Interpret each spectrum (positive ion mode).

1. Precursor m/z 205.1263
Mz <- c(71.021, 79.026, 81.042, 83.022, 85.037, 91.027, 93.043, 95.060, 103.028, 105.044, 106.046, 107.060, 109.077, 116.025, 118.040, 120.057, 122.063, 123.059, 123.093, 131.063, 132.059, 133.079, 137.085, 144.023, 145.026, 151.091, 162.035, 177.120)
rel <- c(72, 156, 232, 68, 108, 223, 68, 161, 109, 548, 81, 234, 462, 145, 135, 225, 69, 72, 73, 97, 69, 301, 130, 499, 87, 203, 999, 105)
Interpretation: No formula scored well. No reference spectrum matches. Observed at 2.7 min.

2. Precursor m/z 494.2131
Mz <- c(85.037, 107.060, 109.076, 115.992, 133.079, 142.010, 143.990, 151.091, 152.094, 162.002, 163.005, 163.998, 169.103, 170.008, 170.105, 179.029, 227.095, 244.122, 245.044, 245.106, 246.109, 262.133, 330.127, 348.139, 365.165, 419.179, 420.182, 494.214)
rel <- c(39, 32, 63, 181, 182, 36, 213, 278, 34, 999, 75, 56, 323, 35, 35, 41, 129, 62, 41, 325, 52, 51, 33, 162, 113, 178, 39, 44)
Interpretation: Losses from the precursor: C2H5NO2 to 419.179. Low-mass fragments fit 109.076 C6H9N2+. No formula scored well. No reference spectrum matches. Observed at 2.7 min.

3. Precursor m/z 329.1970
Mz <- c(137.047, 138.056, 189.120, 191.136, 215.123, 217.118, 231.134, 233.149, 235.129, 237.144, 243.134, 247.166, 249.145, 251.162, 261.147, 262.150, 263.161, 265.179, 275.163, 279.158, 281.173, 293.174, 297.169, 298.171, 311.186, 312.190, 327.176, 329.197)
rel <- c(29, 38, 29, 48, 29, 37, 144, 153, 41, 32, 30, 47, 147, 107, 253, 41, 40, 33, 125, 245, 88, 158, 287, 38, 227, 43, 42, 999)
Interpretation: Likely formula C17H28O6 ([M+H]+, ion C17H29O6+). Observed at 2.6 min.

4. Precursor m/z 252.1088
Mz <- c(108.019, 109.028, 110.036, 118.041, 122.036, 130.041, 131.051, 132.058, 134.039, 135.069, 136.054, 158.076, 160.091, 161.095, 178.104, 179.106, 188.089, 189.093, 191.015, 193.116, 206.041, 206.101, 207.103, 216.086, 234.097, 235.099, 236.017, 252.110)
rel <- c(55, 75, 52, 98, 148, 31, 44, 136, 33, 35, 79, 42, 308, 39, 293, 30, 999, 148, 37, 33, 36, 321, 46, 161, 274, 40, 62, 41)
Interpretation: Losses from the precursor: H2O to 234.097. Low-mass fragments fit 108.019 C4H2N3O+. No formula scored well. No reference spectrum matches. Observed at 2.5 min.

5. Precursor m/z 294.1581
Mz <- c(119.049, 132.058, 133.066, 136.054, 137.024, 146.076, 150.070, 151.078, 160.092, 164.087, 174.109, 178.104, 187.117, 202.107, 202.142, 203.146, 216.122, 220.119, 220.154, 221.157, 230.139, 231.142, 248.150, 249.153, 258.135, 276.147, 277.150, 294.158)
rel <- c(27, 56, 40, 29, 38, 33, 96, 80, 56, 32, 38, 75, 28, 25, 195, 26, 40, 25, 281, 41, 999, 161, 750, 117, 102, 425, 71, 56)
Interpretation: Losses from the precursor: H2O to 276.147, 2 H2O to 258.135. No formula scored well. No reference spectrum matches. Observed at 3.0 min.

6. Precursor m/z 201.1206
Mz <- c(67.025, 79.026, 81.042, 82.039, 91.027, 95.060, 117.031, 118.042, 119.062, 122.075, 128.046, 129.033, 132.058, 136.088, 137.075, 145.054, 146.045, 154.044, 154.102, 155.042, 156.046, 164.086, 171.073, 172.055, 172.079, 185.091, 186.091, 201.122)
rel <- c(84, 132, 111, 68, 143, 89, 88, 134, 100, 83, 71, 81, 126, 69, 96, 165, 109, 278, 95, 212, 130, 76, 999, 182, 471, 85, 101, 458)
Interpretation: No formula scored well. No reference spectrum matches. Observed at 2.9 min.

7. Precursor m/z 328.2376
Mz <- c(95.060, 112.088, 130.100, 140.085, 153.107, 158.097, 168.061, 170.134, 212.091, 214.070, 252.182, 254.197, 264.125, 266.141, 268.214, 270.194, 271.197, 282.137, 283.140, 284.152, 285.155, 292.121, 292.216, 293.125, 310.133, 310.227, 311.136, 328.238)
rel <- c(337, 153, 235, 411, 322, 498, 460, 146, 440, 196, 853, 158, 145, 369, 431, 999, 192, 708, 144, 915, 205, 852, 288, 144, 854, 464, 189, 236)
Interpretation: Losses from the precursor: H2O to 310.227, 2 H2O to 292.216. Low-mass fragments fit 158.097 C11H12N+, 95.060 C5H7N2+. No formula scored well. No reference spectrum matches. Observed at 3.2 min.

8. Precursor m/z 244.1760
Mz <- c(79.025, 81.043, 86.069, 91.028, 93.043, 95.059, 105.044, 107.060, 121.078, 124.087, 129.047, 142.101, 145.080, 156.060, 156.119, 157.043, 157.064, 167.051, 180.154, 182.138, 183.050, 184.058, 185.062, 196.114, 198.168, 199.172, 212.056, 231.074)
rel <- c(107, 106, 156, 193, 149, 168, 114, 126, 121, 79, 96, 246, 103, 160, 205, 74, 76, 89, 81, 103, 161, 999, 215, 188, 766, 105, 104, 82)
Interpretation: No formula scored well. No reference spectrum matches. Observed at 3.2 min.

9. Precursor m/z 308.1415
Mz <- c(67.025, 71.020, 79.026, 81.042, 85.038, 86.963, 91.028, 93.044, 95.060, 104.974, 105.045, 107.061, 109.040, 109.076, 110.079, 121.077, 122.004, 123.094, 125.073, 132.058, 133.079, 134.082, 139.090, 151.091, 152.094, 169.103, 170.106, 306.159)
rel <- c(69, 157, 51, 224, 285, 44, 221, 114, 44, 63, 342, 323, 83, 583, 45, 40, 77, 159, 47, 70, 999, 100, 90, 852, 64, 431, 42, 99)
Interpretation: Low-mass fragments fit 109.076 C6H9N2+, 107.061 C6H7N2+, 105.045 C6H5N2+. No formula scored well. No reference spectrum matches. Observed at 2.6 min.

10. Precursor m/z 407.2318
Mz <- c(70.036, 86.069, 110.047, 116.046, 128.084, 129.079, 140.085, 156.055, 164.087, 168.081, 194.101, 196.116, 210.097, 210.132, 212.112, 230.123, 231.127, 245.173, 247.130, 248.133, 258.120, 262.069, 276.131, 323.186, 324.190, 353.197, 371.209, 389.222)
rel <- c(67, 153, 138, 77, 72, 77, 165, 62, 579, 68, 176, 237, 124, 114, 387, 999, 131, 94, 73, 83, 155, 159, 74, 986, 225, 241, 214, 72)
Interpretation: Losses from the precursor: 2 H2O to 371.209. Low-mass fragments fit 156.055 C9H6N3+. No formula scored well. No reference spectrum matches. Observed at 2.5 min.

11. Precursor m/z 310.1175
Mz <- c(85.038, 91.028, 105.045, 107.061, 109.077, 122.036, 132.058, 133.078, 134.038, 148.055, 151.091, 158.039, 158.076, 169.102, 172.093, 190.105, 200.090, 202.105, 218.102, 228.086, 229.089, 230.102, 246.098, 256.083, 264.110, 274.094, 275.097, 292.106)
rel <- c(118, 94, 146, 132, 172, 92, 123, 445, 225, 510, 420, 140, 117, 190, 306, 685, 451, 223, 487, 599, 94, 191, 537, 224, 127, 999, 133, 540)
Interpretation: Losses from the precursor: H2O to 292.106, CH2O2 to 264.110. Low-mass fragments fit 109.077 C6H9N2+, 107.061 C6H7N2+, 105.045 C6H5N2+. No formula scored well. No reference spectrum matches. Observed at 2.6 min.

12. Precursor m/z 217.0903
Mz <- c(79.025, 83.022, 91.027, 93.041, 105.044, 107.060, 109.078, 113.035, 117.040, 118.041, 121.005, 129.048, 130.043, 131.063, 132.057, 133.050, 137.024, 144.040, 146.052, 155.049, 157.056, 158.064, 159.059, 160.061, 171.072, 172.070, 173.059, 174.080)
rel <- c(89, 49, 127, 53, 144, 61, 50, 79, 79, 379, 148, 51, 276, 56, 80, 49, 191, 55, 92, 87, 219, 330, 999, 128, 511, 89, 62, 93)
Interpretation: No formula scored well. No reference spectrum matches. Observed at 2.9 min.

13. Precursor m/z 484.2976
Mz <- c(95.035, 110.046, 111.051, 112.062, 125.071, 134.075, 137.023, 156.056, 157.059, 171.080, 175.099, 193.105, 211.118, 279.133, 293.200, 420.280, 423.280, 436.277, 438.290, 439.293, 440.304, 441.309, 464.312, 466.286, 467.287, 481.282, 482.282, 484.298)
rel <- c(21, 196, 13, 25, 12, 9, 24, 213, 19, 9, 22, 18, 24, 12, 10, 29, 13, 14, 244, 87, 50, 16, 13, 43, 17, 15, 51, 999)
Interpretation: Losses from the precursor: H2O to 466.286, CH2O2 to 438.290, CH2O2 + H2O to 420.280. Low-mass fragments fit 125.071 C6H9N2O+, 95.035 C3H3N4+. No formula scored well. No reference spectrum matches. Observed at 3.2 min.

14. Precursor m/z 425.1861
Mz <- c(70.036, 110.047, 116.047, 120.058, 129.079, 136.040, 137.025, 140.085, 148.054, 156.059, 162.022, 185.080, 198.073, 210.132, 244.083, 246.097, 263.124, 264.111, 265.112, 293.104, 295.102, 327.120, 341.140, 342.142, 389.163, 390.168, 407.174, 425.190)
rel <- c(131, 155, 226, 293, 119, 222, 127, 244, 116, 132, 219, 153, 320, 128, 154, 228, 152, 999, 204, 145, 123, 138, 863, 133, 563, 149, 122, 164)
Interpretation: Losses from the precursor: H2O to 407.174, 2 H2O to 389.163. No formula scored well. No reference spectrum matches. Observed at 2.6 min.

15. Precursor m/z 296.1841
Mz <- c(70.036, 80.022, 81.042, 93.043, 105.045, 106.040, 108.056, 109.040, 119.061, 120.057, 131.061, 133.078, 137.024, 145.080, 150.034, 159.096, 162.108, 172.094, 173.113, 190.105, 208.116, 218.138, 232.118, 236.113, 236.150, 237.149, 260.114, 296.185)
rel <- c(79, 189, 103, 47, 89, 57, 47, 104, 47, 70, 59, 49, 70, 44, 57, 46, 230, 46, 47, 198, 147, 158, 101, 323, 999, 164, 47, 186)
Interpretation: Low-mass fragments fit 106.040 C5H4N3+, 105.045 C6H5N2+. No formula scored well. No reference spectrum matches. Observed at 3.2 min.

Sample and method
Source given for the study: Several mushrooms species
Acquired on: impact HD
Study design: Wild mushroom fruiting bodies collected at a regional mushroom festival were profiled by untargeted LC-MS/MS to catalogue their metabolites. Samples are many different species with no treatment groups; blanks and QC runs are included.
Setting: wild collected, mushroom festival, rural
Material: mushroom fruiting body tissue
Extract: methanol
Title: Mount Pisgah Mushrooms 2019 Samples
